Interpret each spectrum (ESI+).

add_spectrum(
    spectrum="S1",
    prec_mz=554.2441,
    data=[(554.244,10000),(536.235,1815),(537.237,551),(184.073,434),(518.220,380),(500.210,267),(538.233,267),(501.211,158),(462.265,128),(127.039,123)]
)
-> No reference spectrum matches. Formula candidates: C27H42NO7P2+ (score 0.86, explains 91%). The first would be C27H41NO7P2 as [M+H]+. If C27H42NO7P2+: assigned ions: 536.235 C27H40NO6P2+, 518.220 C27H38NO5P2+, 501.211 C24H39O7P2+, 500.210 C27H36NO4P2+, 184.073 C5H15NO4P+, 127.039 C6H7O3+. Losses from the precursor: H2O to 536.235, 2 H2O to 518.220, 3 H2O to 500.210. Retention time: 331 s.

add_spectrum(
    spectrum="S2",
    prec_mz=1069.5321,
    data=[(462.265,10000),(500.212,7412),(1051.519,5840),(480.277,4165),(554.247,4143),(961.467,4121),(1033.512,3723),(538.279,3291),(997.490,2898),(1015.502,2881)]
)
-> Tentative composition C52H90KN2O14S2+. This ion alone may not settle the call. Confidence 0.53. Retention time: 335 s.
Annotated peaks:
997.490: C48H82KN2O13S2+

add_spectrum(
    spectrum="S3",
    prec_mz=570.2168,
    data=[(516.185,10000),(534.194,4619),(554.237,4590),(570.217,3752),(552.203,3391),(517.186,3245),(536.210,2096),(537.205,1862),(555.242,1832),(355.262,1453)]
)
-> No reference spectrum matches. No formula scored well. Losses from the precursor: H2O to 552.203, 2 H2O to 534.194, 3 H2O to 516.185. Retention time: 343 s.

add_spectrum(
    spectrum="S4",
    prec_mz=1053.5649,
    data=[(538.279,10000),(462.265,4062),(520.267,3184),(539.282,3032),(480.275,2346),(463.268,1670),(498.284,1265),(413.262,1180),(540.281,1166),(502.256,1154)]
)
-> Ion formula C52H90N2NaO14S2+; adduct and structure open. Some main peaks are unassigned, so the spectrum may be mixed. Retention time: 345 s.

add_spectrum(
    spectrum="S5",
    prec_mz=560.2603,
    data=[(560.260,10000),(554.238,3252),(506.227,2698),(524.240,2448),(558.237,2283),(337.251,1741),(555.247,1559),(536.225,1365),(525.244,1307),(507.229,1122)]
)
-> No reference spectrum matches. No formula scored well. Losses from the precursor: 2 H2O to 524.240, 3 H2O to 506.227. Retention time: 345 s.

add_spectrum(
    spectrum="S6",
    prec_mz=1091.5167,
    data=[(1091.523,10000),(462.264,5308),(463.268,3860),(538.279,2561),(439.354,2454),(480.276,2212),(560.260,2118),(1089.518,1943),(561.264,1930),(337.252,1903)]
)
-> Tentative composition C52H89KN2NaO14S2+. This ion alone may not settle the call. Confidence 0.72. Retention time: 347 s.

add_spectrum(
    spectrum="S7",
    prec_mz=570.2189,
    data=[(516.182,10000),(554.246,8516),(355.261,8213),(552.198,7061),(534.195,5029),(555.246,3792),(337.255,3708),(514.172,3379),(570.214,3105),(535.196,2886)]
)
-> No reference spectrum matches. No formula scored well. Losses from the precursor: 2 H2O to 534.195. Retention time: 350 s.

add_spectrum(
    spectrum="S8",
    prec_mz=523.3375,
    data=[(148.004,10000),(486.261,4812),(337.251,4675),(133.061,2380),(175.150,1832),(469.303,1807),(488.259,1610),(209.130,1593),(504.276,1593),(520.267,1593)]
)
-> Ion formula C28H47N2O7+; adduct and structure open. A better scan would help confirm this. Retention time: 353 s.

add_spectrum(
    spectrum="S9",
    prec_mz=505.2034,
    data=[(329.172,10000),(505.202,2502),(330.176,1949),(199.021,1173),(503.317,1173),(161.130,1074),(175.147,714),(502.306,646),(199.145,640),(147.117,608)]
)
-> Tentative composition C24H34NaO10+. Confidence 0.54. Retention time: 355 s.
Annotated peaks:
147.117: C11H15+
175.147: C13H19+
199.021: C6H8NaO6+
329.172: C18H26NaO4+
505.202: precursor

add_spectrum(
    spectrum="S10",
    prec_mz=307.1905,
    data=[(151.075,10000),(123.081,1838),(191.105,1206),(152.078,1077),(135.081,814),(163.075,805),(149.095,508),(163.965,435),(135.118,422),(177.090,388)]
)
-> [M+H]+ of C18H26O4; best candidate, uncertain: 5'-Carboxy-gamma-chromanol, Cc1c(O)cc2c(c1C)OC(C)(CCCC(C)C(=O)O)CC2. Confidence 0.54. Retention time: 355 s.
Annotated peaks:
123.081: C8H11O+
135.081: C9H11O+
135.118: C10H15+
149.095: C10H13O+
151.075: C9H11O2+
163.075: C10H11O2+
191.105: C12H15O2+
Possible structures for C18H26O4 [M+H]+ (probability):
5'-Carboxy-gamma-chromanol, Cc1c(O)cc2c(c1C)OC(C)(CCCC(C)C(=O)O)CC2 (0.54)
Cc1cc(O)c(C)c2c1OC(C)(CCCC(C)C(=O)O)CC2 (in silico) (0.03)
something else (0.43)

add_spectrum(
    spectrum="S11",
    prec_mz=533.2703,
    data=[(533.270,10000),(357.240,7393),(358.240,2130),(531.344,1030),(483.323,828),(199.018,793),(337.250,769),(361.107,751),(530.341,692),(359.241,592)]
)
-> Tentative composition C27H42NaO9+. Confidence 0.80. Retention time: 356 s.
Annotated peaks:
357.240: C21H34NaO3+
533.270: precursor

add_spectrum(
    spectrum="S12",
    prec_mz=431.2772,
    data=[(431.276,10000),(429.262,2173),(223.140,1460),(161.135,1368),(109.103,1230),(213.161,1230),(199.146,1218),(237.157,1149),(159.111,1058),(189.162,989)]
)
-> Tentative composition C24H40NaO5+. A better scan would help confirm this. Retention time: 375 s.

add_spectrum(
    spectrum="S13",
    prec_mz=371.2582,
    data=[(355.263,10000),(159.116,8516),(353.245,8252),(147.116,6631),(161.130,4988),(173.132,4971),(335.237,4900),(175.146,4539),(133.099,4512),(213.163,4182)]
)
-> Ion formula C24H35O3+; adduct and structure open. Likely class: Steroids and steroid derivatives. Possibly formed in the source. Confidence 0.99. Retention time: 382 s.
Annotated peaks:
147.116: C11H15+
159.116: C12H15+
173.132: C13H17+
175.146: C13H19+
213.163: C16H21+
335.237: C24H31O+
353.245: C24H33O2+

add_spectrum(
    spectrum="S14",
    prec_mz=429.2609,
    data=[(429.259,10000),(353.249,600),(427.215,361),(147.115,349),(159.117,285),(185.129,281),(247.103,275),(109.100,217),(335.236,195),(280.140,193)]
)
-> Ion formula C24H38NaO5+; adduct and structure open. A better scan would help confirm this. Confidence 0.91. Retention time: 384 s.
Annotated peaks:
109.100: C8H13+
159.117: C12H15+
353.249: C24H33O2+
429.259: precursor

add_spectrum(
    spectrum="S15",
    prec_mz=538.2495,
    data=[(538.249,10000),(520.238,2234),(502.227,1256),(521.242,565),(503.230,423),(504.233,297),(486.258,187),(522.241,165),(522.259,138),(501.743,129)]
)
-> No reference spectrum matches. No formula scored well. Losses from the precursor: H2O to 520.238, 2 H2O to 502.227. Retention time: 391 s.

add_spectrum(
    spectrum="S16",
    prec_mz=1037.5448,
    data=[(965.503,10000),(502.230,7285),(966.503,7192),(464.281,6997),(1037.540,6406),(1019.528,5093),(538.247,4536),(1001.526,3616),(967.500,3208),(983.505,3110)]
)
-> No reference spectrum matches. No formula scored well. Losses from the precursor: H2O to 1019.528, 2 H2O to 1001.526. Retention time: 392 s.

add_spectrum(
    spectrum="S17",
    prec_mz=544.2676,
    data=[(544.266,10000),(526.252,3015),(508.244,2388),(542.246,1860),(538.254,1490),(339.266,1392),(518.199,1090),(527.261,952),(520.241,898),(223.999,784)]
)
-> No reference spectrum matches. Formula candidates: C26H43NO9P+ (score 0.09, explains 64%). Losses from the precursor: 2 H2O to 508.244. Retention time: 395 s.

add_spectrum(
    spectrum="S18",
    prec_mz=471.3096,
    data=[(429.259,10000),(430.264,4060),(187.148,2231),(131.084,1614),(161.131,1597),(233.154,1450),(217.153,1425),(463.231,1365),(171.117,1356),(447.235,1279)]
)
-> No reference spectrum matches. No formula scored well. By mass alone: 171.117 C13H15+. Retention time: 403 s.

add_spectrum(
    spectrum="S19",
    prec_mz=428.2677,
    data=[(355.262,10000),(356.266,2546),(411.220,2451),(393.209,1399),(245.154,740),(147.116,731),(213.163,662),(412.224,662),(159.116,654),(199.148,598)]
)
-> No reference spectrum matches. Formula candidates: C28H34N3O+ (score 0.17, explains 74%). Retention time: 409 s.

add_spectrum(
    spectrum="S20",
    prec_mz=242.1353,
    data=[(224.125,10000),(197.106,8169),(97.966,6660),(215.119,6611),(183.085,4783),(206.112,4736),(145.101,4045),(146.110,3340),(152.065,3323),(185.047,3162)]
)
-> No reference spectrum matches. No formula scored well. Losses from the precursor: H2O to 224.125. Retention time: 416 s.

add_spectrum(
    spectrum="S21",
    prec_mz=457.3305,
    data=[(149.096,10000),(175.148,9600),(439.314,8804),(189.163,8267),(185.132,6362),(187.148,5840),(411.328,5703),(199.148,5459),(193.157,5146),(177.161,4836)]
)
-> Likely formula C29H44O4 ([M+H]+, ion C29H45O4+). Confidence 0.82. Retention time: 423 s.
Annotated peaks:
149.096: C10H13O+
175.148: C13H19+
185.132: C14H17+
187.148: C14H19+
189.163: C14H21+
193.157: C13H21O+
199.148: C15H19+
411.328: C28H43O2+
Possible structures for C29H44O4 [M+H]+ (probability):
30-Norhederagenin, C=C1CCC2(C(=O)O)CCC3(C)C(=CCC4C5(C)CCC(O)C(C)(CO)C5CCC43C)C2C1 (0.11)
CC(C)=CCCC1=C2C(CC3(C)C2CC(O)C2C4(C)CCC(O)C(C)C4CCC23C)OC1=O (0.04)
something else (0.85)

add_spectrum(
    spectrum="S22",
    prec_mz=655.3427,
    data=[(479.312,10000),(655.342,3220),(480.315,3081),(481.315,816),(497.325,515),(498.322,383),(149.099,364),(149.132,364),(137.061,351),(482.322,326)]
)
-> Likely formula C35H52O10 ([M+Na]+, ion C35H52NaO10+). Confidence 0.76. Retention time: 423 s.
Annotated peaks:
479.312: C29H44NaO4+
655.342: precursor

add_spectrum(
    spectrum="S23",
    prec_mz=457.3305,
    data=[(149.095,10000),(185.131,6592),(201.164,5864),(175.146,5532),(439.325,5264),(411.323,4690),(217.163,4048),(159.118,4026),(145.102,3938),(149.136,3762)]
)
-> Likely formula C29H44O4 ([M+H]+, ion C29H45O4+). Confidence 0.82. Retention time: 425 s.
Annotated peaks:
149.095: C10H13O+
159.118: C12H15+
185.131: C14H17+
201.164: C15H21+
411.323: C28H43O2+

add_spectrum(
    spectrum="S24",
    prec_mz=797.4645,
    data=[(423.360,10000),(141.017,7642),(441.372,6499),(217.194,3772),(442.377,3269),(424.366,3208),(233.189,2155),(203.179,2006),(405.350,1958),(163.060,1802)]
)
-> Tentatively Soyasaponin III, CC1(C)CC(O)C2(C)CCC3(C)C(=CCC4C5(C)CCC(OC6OC(C(=O)O)C(O)C(O)C6OC6OC(CO)C(O)C(O)C6O)C(C)(CO)C5CCC43C)C2C1 or a related isomer (C42H68O14, [M+H]+). Confidence 0.66. Retention time: 427 s.
Annotated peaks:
141.017: C6H5O4+
163.060: C6H11O5+
203.179: C15H23+
217.194: C16H25+
233.189: C16H25O+
405.350: C30H45+
423.360: C30H47O+
441.372: C30H49O2+
Possible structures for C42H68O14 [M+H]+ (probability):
Soyasaponin III, CC1(C)CC(O)C2(C)CCC3(C)C(=CCC4C5(C)CCC(OC6OC(C(=O)O)C(O)C(O)C6OC6OC(CO)C(O)C(O)C6O)C(C)(CO)C5CCC43C)C2C1 (0.66)
CC1(C)CC2C3=CCC4C5(C)CCC(OC6OC(C(=O)O)C(O)C(O)C6OC6OC(CO)C(O)C(O)C6O)C(C)(CO)C5CCC4(C)C3(C)CCC2(C)CC1O (0.07)
something else (0.27)

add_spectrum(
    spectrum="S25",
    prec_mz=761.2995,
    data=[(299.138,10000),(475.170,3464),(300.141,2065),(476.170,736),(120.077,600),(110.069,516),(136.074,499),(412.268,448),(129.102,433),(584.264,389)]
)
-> Tentatively Bilirubin glucuronide, C=CC1=C(C)C(=Cc2[nH]c(Cc3[nH]c(C=C4NC(=O)C(C)=C4C=C)c(C)c3CCC(=O)O)c(CCC(=O)OC3OC(C(=O)O)C(O)C(O)C3O)c2C)NC1=O or a related isomer (C39H44N4O12, [M+H]+). Confidence 0.52. Retention time: 434 s.
Annotated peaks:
120.077: C3H10N3O2+
129.102: C6H13N2O+
299.138: C17H19N2O3+
476.170: C27H26NO7+
Possible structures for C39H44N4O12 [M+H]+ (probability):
Bilirubin glucuronide, C=CC1=C(C)C(=Cc2[nH]c(Cc3[nH]c(C=C4NC(=O)C(C)=C4C=C)c(C)c3CCC(=O)O)c(CCC(=O)OC3OC(C(=O)O)C(O)C(O)C3O)c2C)NC1=O (0.23)
mono(glucosyluronic acid)bilirubin, C=CC1=C(C)C(=Cc2[nH]c(Cc3[nH]c(C=C4NC(=O)C(C)=C4C=C)c(C)c3CCC(=O)OC3OC(C(=O)O)C(O)C(O)C3O)c(CCC(=O)O)c2C)NC1=O (0.21)
C=CC1=C(C)C(=Cc2[nH]c(Cc3[nH]c(C=C4NC(=O)C(C)=C4C=C)c(C)c3CCC(=O)O)c(CCC(=O)OC3C(O)C(O)OC(C(=O)O)C3O)c2C)NC1=O (0.03)
C=CC1=C(C)C(=Cc2[nH]c(Cc3[nH]c(C=C4NC(=O)C(C)=C4C=C)c(C)c3CCC(=O)O)c(CCC(=O)OC3C(O)OC(C(=O)O)C(O)C3O)c2C)NC1=O (0.03)
something else (0.50)

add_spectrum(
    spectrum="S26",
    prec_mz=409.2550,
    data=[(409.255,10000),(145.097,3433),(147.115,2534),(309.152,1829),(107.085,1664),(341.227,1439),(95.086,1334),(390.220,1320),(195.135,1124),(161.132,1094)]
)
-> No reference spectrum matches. No formula scored well. By mass alone: 161.132 C12H17+, 95.086 C7H11+. Retention time: 436 s.

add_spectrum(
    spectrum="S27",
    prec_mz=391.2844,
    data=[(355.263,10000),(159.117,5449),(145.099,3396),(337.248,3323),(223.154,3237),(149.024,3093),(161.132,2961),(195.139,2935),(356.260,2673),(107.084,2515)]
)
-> Ion formula C24H39O4+; adduct and structure open. Retention time: 436 s.

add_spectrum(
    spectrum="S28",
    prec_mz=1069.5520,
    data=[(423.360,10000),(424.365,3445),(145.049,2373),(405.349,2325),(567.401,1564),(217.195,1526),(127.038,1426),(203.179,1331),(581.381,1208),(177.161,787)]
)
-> Likely Soyasaponin bg, CC1=C(O)C(=O)CC(OC2CC(C)(C)CC3C4=CCC5C6(C)CCC(OC7OC(C(=O)O)C(O)C(O)C7OC7OC(CO)C(O)C(O)C7OC7OC(C)C(O)C(O)C7O)C(C)(CO)C6CCC5(C)C4(C)CCC23C)O1 or a close isomer (C54H84O21, [M+H]+). Confidence 0.70. Retention time: 439 s.
Annotated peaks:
127.038: C6H7O3+
145.049: C6H9O4+
203.179: C15H23+
217.195: C16H25+
405.349: C30H45+
423.360: C30H47O+
Possible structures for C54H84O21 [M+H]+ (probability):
Soyasaponin bg, CC1=C(O)C(=O)CC(OC2CC(C)(C)CC3C4=CCC5C6(C)CCC(OC7OC(C(=O)O)C(O)C(O)C7OC7OC(CO)C(O)C(O)C7OC7OC(C)C(O)C(O)C7O)C(C)(CO)C6CCC5(C)C4(C)CCC23C)O1 (0.70)
something else (0.30)

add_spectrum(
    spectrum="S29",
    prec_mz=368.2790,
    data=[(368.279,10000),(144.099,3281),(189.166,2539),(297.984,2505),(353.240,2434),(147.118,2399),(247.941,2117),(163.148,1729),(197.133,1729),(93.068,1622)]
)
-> Tentative composition C21H38NO4+. Some main peaks are unassigned, so the spectrum may be mixed. Retention time: 450 s.

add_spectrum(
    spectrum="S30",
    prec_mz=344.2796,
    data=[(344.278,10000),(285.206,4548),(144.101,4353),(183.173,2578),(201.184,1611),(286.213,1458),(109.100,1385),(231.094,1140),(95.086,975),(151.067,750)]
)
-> Ion formula C19H38NO4+; adduct and structure open. Retention time: 451 s.

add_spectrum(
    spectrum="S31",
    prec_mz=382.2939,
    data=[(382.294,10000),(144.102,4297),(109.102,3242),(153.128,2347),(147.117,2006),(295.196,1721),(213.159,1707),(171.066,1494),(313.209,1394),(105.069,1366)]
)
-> Tentative composition C22H40NO4+. Retention time: 455 s.

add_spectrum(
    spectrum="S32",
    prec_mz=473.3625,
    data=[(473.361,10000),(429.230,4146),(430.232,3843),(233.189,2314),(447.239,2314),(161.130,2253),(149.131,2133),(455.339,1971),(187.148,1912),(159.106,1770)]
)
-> Tentative composition C30H49O4+. Some main peaks are unassigned, so the spectrum may be mixed. Retention time: 460 s.

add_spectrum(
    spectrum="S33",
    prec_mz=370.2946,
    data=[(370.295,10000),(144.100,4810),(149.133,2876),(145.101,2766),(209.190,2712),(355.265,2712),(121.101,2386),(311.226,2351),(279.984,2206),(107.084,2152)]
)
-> Tentative composition C21H40NO4+. Retention time: 472 s.

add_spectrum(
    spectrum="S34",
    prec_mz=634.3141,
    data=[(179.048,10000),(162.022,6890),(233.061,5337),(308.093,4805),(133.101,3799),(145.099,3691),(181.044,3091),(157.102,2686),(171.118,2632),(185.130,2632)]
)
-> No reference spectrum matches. No formula scored well. Retention time: 473 s.

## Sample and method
Species: Mus musculus
Mass spectrometer: maXis
Preparation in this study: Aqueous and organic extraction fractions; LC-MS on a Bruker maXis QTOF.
Sample: extract: aqueous
Title: Mouse dataset
